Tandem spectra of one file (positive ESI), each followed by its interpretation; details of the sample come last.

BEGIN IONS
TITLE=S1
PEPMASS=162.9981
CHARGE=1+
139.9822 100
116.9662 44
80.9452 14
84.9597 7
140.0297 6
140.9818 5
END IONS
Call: Likely inorganic or metal-containing ion. Retention time: 2.9 min.

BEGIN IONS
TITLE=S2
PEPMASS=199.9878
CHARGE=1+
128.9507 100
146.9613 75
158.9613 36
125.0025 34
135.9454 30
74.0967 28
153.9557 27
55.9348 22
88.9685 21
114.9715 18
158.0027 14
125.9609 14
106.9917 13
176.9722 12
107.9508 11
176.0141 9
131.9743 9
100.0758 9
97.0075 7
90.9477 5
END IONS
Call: Likely iron adduct ion: FeC5H8N2O3+. Retention time: 2.9 min.

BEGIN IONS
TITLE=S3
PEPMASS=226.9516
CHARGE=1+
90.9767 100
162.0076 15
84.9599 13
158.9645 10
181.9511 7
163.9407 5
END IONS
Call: Likely inorganic or metal-containing ion. Retention time: 3.1 min.

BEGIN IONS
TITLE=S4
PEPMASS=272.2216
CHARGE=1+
90.0550 100 C3H8NO2+ loss of C12H22O
192.9105 10
208.9563 8
84.9599 5
57.0704 5 C4H9+
71.0857 5 C5H11+
248.9006 4
END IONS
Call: [M+H]+ of C15H29NO3; a weak lead is 2-(dodecanoylamino)propanoic acid, CCCCCCCCCCCC(=O)NC(C)C(=O)O or something close to it. Class: Carboxylic acids and derivatives. Retention time: 3.1 min.

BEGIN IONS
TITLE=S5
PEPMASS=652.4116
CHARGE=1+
89.0597 100 C4H9O2+ (*CCOCCO)
133.0861 64 C6H13O3+ (*CCOCCOCCO)
177.1122 16 C8H17O4+ (*CCOCCOCCOCCO)
87.0445 14 C4H7O2+
490.3533 5
519.5792 5
640.0109 4
404.3437 4
142.0283 4
END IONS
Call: Likely HO-PEG14-OH, OCCOCCOCCOCCOCCOCCOCCOCCOCCOCCOCCOCCOCCOCCO (C28H58O15, [M+NH4]+). Class: Organooxygen compounds. Retention time: 3.1 min.
Ranked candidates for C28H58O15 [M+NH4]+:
HO-PEG14-OH, OCCOCCOCCOCCOCCOCCOCCOCCOCCOCCOCCOCCOCCOCCO 0.85
none of these 0.15

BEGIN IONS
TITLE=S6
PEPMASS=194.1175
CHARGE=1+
194.1176 100 C11H16NO2+ precursor
135.0441 51 C8H7O2+ loss of C3H9N
58.0656 14 C3H8N+ loss of C8H8O2
89.0598 5
170.9736 2
END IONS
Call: [M]+ of C11H16NO2; best candidate, uncertain: (4-carboxyphenyl)methyl-trimethylazanium, C[N+](C)(C)Cc1ccc(C(=O)O)cc1. Retention time: 3.2 min.
Ranked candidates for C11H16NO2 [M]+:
(4-carboxyphenyl)methyl-trimethylazanium, C[N+](C)(C)Cc1ccc(C(=O)O)cc1 0.57
(3-carboxyphenyl)methyl-trimethylazanium, C[N+](C)(C)Cc1cccc(C(=O)O)c1 0.06
none of these 0.37

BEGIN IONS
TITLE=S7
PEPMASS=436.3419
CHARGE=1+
149.0234 100 C8H5O3+
167.0341 26 C8H7O4+
71.0858 21 C5H11+
57.0704 18 C4H9+
409.9321 5
80.9477 5
155.0710 5 C8H11O3+
90.9766 4
110.9399 4
END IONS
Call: Likely formula C26H42O4 ([M+NH4]+, ion C26H46NO4+). Class: Benzene and substituted derivatives. Retention time: 3.2 min.
Ranked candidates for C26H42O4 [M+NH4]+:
Dinonyl phthalate, CCCCCCCCCOC(=O)c1ccccc1C(=O)OCCCCCCCCC 0.11
Octyl decyl phthalate, CCCCCCCCCCOC(=O)c1ccccc1C(=O)OCCCCCCCC 0.05
1-O-heptyl 2-O-undecyl benzene-1,2-dicarboxylate, CCCCCCCCCCCOC(=O)c1ccccc1C(=O)OCCCCCCC 0.04
bis(2-ethylheptyl) benzene-1,2-dicarboxylate, CCCCCC(CC)COC(=O)c1ccccc1C(=O)OCC(CC)CCCCC 0.03
none of these 0.77

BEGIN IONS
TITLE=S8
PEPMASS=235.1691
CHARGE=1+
235.1691 100 C15H23O2+ precursor
179.1062 18 C11H15O2+ loss of C4H8
57.0704 18 C4H9+ loss of C11H14O2
170.9576 8
227.1552 4
204.9993 4
71.0159 3
END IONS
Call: [M+H]+ of C15H22O2; best candidate, uncertain: 3,5-Ditert-butyl-4-hydroxybenzaldehyde, CC(C)(C)c1cc(C=O)cc(C(C)(C)C)c1O. Retention time: 3.2 min.
Ranked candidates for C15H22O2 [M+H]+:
3,5-Ditert-butyl-4-hydroxybenzaldehyde, CC(C)(C)c1cc(C=O)cc(C(C)(C)C)c1O 0.67
3,5-Di-tert-butylsalicylaldehyde, CC(C)(C)c1cc(C=O)c(O)c(C(C)(C)C)c1 0.19
3,5-Di-tert-butylbenzoic acid, CC(C)(C)c1cc(C(=O)O)cc(C(C)(C)C)c1 0.03
none of these 0.11

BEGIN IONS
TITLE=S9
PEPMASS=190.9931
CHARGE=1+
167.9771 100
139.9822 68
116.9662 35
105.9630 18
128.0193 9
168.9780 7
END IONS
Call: Likely inorganic or metal-containing ion. Retention time: 3.3 min.

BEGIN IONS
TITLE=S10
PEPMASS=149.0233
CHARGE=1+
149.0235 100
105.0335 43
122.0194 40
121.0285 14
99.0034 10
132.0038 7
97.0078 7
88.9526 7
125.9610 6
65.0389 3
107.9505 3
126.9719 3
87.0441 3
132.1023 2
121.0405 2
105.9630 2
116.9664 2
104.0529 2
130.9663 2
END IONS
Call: The ion is C8H5O3+. This scan alone may not settle the call. Retention time: 3.3 min.

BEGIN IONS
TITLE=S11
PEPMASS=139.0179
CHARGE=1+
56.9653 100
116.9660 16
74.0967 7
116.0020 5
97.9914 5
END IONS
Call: Likely inorganic or metal-containing ion. Retention time: 3.3 min.

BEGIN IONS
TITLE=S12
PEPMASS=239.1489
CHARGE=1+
89.0596 100 C4H9O2+ loss of C6H14O4
133.0861 40 C6H13O3+ loss of C4H10O3
90.9768 36
195.1228 13 C8H19O5+ loss of C2H4O
103.9543 7
128.9149 7
123.0802 7 C8H11O+ loss of C2H12O5
END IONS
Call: [M+H]+ of C10H22O6; best candidate, uncertain: pentaethylene glycol, OCCOCCOCCOCCOCCO. Class: Organooxygen compounds. Retention time: 3.4 min.
Ranked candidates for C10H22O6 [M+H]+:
pentaethylene glycol, OCCOCCOCCOCCOCCO 0.61
none of these 0.39

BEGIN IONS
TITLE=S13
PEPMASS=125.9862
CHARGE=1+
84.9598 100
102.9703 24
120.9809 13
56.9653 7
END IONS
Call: Likely calcium adduct ion: CaC3H4NO2+. Retention time: 3.4 min.

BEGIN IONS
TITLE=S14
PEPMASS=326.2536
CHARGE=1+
59.0496 100 C3H7O+
117.0910 30 C6H13O2+
309.2272 11 C15H33O6+ loss of NH3
57.0339 8 C3H5O+
175.1332 4 C9H19O3+ loss of C6H17NO3
END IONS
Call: Likely PPG (5), CC(O)COC(C)COC(C)COC(C)COC(C)CO (C15H32O6, [M+NH4]+). Class: Organooxygen compounds. Retention time: 3.4 min.
Ranked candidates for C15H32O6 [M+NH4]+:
PPG (5), CC(O)COC(C)COC(C)COC(C)COC(C)CO 0.71
OCCCOCCCOCCCOCCCOCCCO 0.09
CC(O)COCC(C)OC(C)COCC(C)OC(C)CO 0.03
none of these 0.17

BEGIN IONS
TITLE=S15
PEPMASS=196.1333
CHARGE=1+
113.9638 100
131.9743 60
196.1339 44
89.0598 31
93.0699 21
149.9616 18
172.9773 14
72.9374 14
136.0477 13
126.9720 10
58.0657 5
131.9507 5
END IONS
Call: Tentative composition C11H18NO2+. Much of the strong signal is not assigned to this ion. Retention time: 3.4 min.

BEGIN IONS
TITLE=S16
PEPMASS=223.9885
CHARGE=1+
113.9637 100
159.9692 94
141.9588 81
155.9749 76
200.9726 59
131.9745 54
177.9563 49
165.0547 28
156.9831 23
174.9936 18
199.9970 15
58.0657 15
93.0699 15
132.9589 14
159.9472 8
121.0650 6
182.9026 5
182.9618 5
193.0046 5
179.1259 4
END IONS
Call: Likely inorganic or metal-containing ion. Retention time: 3.4 min.

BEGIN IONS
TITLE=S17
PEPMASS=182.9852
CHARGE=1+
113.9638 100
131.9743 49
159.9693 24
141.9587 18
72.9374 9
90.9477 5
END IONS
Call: Likely inorganic or metal-containing ion. Retention time: 3.4 min.

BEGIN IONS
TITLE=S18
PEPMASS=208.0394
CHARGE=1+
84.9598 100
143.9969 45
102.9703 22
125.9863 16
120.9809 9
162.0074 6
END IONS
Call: Likely calcium adduct ion: CaC7H10N3O2+. Retention time: 3.5 min.

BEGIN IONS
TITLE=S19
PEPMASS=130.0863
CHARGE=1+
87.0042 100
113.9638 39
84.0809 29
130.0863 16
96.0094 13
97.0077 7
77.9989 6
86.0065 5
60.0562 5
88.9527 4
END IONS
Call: Tentative composition C6H12NO2+. Much of the strong signal is not assigned to this ion. Retention time: 3.5 min.

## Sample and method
MS platform: Q Exactive
Run type: blank
Method: C18 RP UHPLC positive, Q Exactive
Title: Neurogerm Core buffer-stored samples.
